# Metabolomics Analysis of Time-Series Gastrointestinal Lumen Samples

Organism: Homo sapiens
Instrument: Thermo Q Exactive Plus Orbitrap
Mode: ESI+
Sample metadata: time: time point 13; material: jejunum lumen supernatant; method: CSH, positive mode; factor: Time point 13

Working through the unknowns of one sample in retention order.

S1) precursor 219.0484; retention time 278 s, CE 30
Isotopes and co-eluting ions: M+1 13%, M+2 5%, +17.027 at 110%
mz=77.0389 | y=6 | annotation=C6H5+ phenyl
mz=82.9452 | y=38
mz=89.0598 | y=3
mz=90.9769 | y=11
mz=95.0495 | y=67 | annotation=C6H7O+
mz=105.0451 | y=14
mz=141.0010 | y=94 | annotation=C6H5O2S+ (piece *S(=O)(=O)c1ccccc1)
mz=219.0482 | y=100 | annotation=C12H11O2S+ (precursor)
Call: [M+H]+ of C12H10O2S, probably Diphenylsulfone, O=S(=O)(c1ccccc1)c1ccccc1. Class: Benzene and substituted derivatives.
Ranked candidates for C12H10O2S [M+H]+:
- Diphenylsulfone, O=S(=O)(c1ccccc1)c1ccccc1 87%
- something else 13%

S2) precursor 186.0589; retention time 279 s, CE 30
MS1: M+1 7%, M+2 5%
mz=93.0576 | y=1 | annotation=C6H7N+•
mz=106.0656 | y=5 | annotation=C7H8N+ (CH4O2S lost)
mz=168.0483 | y=2 | annotation=C8H10NOS+ (H2O lost)
mz=186.0589 | y=100 | annotation=C8H12NO2S+ (precursor)
Call: Tentative composition C8H12NO2S+. This spectrum alone may not be enough to confirm it.

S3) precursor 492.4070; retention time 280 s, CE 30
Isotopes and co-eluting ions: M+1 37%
mz=85.1015 | y=12 | annotation=C6H13+
mz=102.1281 | y=100
mz=149.0239 | y=6 | annotation=C8H5O3+
Call: Tentative composition C30H54NO4+.

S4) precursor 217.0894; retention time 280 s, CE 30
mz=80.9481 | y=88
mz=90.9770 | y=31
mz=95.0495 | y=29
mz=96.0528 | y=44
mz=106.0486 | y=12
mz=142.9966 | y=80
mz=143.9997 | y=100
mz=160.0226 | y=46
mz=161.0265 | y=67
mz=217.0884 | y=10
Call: Precursor loses C4H8 to 161.0265. By mass alone: 95.0495 C6H7O+.

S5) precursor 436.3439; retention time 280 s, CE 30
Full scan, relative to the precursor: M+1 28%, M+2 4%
mz=71.0859 | y=13 | annotation=C5H11+
mz=149.0239 | y=100 | annotation=C8H5O3+
mz=167.0344 | y=19 | annotation=C8H7O4+
Call: Ion C26H46NO4+, likely [M+NH4]+ of C26H42O4; structure open. Class: Benzene and substituted derivatives.
Ranked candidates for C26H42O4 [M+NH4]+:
- Dinonyl phthalate, CCCCCCCCCOC(=O)c1ccccc1C(=O)OCCCCCCCCC 11%
- Octyl decyl phthalate, CCCCCCCCCCOC(=O)c1ccccc1C(=O)OCCCCCCCC 5%
- 1-O-heptyl 2-O-undecyl benzene-1,2-dicarboxylate, CCCCCCCCCCCOC(=O)c1ccccc1C(=O)OCCCCCCC 4%
- bis(2-ethylheptyl) benzene-1,2-dicarboxylate, CCCCCC(CC)COC(=O)c1ccccc1C(=O)OCC(CC)CCCCC 3%
- something else 77%

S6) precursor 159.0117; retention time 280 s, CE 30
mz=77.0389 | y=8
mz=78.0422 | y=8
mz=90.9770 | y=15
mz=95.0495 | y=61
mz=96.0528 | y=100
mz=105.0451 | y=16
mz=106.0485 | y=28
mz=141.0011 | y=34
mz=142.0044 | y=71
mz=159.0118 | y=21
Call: Composition C6H7O3S+; not identified further. Some main peaks are unassigned, so the spectrum may be mixed. The spectrum may be mixed.

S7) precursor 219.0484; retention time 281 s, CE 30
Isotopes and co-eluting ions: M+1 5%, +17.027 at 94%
mz=77.0389 | y=6 | annotation=C6H5+ phenyl
mz=82.9452 | y=31
mz=90.9772 | y=11
mz=95.0495 | y=74 | annotation=C6H7O+
mz=105.0451 | y=17
mz=141.0011 | y=99 | annotation=C6H5O2S+ (piece *S(=O)(=O)c1ccccc1)
mz=219.0483 | y=100 | annotation=C12H11O2S+ (precursor)
Call: [M+H]+ of C12H10O2S, probably Diphenylsulfone, O=S(=O)(c1ccccc1)c1ccccc1.
Ranked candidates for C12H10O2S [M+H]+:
- Diphenylsulfone, O=S(=O)(c1ccccc1)c1ccccc1 87%
- something else 13%

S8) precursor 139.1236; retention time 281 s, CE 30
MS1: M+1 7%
mz=83.0607 | y=2 | annotation=C4H7N2+ (C4H8 lost)
mz=98.0965 | y=2 | annotation=C6H12N+ (C2H3N lost)
mz=110.0842 | y=7
mz=111.0919 | y=3 | annotation=C6H11N2+ (C2H4 lost)
mz=139.1236 | y=100 | annotation=C8H15N2+ (precursor)
Call: Ion C8H15N2+, likely [M+H]+ of C8H14N2; structure open.

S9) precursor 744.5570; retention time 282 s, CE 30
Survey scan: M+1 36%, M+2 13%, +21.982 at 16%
mz=306.2803 | y=100 | annotation=C20H36NO+
Call: [M+H]+ of C41H78NO8P; a weak lead is CCCCCC=CCC=CCCCCCCCC(=O)NCCOP(=O)(O)OCC(COCCCCCCCCCCCCCCCC)OC(C)=O or something close to it.
Ranked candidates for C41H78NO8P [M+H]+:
- CCCCCC=CCC=CCCCCCCCC(=O)NCCOP(=O)(O)OCC(COCCCCCCCCCCCCCCCC)OC(C)=O 16%
- CCCCCC=CCC=CCCCCCCCC(=O)NCCOP(=O)(O)OCC(O)COC(=O)CCCCCCCCCCCCCCCCC 15%
- CCCCCC=CCC=CCCCCCCCC(=O)NCCOP(=O)(O)OCC(COCCCCCCCCCCCCC(C)C)OC(=O)CC 13%
- CCCCCC=CCC=CCCCCCCCC(=O)NCCOP(=O)(O)OCC(COCCCCCCCCCCCCCC)OC(=O)CCC 9%
- something else 47%

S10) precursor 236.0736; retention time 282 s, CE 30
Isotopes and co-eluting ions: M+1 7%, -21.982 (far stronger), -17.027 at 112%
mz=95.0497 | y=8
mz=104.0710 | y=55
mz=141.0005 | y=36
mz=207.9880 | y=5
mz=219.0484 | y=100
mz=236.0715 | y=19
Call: By mass alone: 104.0710 C4H10NO2+, 95.0497 C6H7O+.

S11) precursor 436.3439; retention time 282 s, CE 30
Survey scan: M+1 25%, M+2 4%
mz=71.0858 | y=18 | annotation=C5H11+
mz=149.0239 | y=100 | annotation=C8H5O3+
mz=167.0344 | y=22 | annotation=C8H7O4+
mz=197.0075 | y=5
mz=279.1608 | y=4 | annotation=C16H23O4+
Call: Ion C26H46NO4+, likely [M+NH4]+ of C26H42O4; structure open.
Ranked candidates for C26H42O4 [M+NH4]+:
- Dinonyl phthalate, CCCCCCCCCOC(=O)c1ccccc1C(=O)OCCCCCCCCC 11%
- Octyl decyl phthalate, CCCCCCCCCCOC(=O)c1ccccc1C(=O)OCCCCCCCC 5%
- 1-O-heptyl 2-O-undecyl benzene-1,2-dicarboxylate, CCCCCCCCCCCOC(=O)c1ccccc1C(=O)OCCCCCCC 4%
- bis(2-ethylheptyl) benzene-1,2-dicarboxylate, CCCCCC(CC)COC(=O)c1ccccc1C(=O)OCC(CC)CCCCC 3%
- something else 77%

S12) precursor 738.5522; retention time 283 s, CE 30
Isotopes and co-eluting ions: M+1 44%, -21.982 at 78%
mz=82.0576 | y=3
mz=82.0636 | y=1 | annotation=C3H9NNa+
mz=304.1841 | y=1 | annotation=C22H24O+•
mz=484.3277 | y=2 | annotation=C26H46NO7+
mz=738.5516 | y=100 | annotation=C40H77NNaO9+ (precursor)
Call: Composition C40H77NNaO9+; not identified further. This ion alone may not settle the call.

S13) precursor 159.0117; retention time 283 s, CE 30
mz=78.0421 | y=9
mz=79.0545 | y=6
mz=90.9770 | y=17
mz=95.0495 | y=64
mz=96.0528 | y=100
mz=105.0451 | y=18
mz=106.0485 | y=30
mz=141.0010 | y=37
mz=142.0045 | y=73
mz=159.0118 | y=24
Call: Composition C6H7O3S+; not identified further. Some main peaks are unassigned, so the spectrum may be mixed. The spectrum may be mixed.

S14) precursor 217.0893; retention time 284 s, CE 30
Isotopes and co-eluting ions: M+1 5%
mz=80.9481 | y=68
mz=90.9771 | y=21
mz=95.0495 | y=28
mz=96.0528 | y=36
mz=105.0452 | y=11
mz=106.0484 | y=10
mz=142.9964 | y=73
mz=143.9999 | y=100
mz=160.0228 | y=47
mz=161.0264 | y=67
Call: Precursor loses C4H8 to 161.0264. By mass alone: 95.0495 C6H7O+.

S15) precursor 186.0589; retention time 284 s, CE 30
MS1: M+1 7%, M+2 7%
mz=93.0577 | y=1 | annotation=C6H7N+•
mz=106.0656 | y=6 | annotation=C7H8N+ (CH4O2S lost)
mz=168.0482 | y=2 | annotation=C8H10NOS+ (H2O lost)
mz=186.0589 | y=100 | annotation=C8H12NO2S+ (precursor)
Call: Tentative composition C8H12NO2S+. This spectrum alone may not be enough to confirm it.
